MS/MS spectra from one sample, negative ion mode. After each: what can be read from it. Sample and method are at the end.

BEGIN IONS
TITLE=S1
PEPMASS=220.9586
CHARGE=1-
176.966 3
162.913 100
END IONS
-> Best ion formula, uncertain: C8H5Cl2O3-. What was isolated is the M+2 isotope of that ion. It comes off at 5.1 min. Energy setting: 35.

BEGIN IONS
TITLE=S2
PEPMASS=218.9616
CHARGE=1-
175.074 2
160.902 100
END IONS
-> Reads as inorganic or metal-containing ion. It comes off at 5.2 min. Energy setting: 35.

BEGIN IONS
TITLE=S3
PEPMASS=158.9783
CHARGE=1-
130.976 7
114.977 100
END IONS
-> Reads as inorganic or metal-containing ion. A better scan would help confirm this. It comes off at 5.1 min. Energy setting: 35.

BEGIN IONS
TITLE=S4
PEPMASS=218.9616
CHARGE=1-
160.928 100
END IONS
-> Best ion formula, uncertain: C8H5Cl2O3-. Some main peaks are unassigned, so the spectrum may be mixed. It comes off at 5.2 min. Energy setting: 35.

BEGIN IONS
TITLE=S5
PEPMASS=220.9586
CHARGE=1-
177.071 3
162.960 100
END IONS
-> Composition C8H5Cl2O3-; not identified further. What was isolated is the M+2 isotope of that ion. It comes off at 5.3 min. Energy setting: 35.

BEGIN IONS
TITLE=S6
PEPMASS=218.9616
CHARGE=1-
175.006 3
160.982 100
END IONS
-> Best ion formula, uncertain: C8H5Cl2O3-. Some main peaks are unassigned, so the spectrum may be mixed. It comes off at 5.1 min. Energy setting: 35.

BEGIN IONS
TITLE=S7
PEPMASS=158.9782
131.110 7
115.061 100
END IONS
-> Reads as inorganic or metal-containing ion. A better scan would help confirm this. It comes off at 5.1 min. Energy setting: 35.

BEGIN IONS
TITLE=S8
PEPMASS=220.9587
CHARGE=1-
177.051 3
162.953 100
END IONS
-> Composition C8H5Cl2O3-; not identified further. What was isolated is the M+2 isotope of that ion. It comes off at 5.1 min. Energy setting: 35.

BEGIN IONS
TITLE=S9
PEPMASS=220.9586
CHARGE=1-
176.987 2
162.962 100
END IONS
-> Composition C8H5Cl2O3-; not identified further. What was isolated is the M+2 isotope of that ion. It comes off at 5.2 min. Energy setting: 35.

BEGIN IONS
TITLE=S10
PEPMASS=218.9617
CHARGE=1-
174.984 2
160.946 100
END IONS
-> Best ion formula, uncertain: C8H5Cl2O3-. A better scan would help confirm this. Some main peaks are unassigned, so the spectrum may be mixed. It comes off at 5.1 min. Energy setting: 35.

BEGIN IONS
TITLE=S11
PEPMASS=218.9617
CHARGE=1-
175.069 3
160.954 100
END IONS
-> Composition C8H5Cl2O3-; not identified further. A better scan would help confirm this. Some main peaks are unassigned, so the spectrum may be mixed. It comes off at 5.1 min. Energy setting: 35.

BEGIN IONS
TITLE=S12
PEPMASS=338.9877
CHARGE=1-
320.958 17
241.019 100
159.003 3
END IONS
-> Best ion formula, uncertain: C6H13O12P2-. A better scan would help confirm this. It comes off at 5.3 min. Energy setting: 35.

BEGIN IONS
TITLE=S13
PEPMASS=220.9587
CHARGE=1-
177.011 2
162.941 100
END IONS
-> Best ion formula, uncertain: C8H5Cl2O3-. What was isolated is the M+2 isotope of that ion. It comes off at 5.1 min. Energy setting: 35.

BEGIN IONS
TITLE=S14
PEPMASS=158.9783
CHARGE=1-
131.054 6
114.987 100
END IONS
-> Reads as inorganic or metal-containing ion. A better scan would help confirm this. It comes off at 5.1 min. Energy setting: 35.

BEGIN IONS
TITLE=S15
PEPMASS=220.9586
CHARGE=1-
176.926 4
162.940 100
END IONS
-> Best ion formula, uncertain: C8H5Cl2O3-. What was isolated is the M+2 isotope of that ion. It comes off at 5.2 min. Energy setting: 35.

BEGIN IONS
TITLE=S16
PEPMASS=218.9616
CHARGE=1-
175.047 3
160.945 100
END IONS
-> Best ion formula, uncertain: C8H5Cl2O3-. A better scan would help confirm this. Some main peaks are unassigned, so the spectrum may be mixed. It comes off at 5.2 min. Energy setting: 35.

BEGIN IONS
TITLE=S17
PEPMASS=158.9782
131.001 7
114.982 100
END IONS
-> Reads as inorganic or metal-containing ion. A better scan would help confirm this. It comes off at 5.2 min. Energy setting: 35.

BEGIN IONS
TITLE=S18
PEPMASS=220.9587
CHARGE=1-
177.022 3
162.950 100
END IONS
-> Composition C8H5Cl2O3-; not identified further. What was isolated is the M+2 isotope of that ion. It comes off at 5.2 min. Energy setting: 35.

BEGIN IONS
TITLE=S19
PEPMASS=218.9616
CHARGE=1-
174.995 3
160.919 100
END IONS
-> Best ion formula, uncertain: C8H5Cl2O3-. A better scan would help confirm this. Some main peaks are unassigned, so the spectrum may be mixed. It comes off at 5.2 min. Energy setting: 35.

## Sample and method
Listed for the study as a whole: Jatropha curcas, blank sample
Instrument: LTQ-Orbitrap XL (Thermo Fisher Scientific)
This injection: dev stage: stage 3; organism: Jatropha curcas; tissue: fruit; isolate: KDRI2022_SE15_JC0003
Study: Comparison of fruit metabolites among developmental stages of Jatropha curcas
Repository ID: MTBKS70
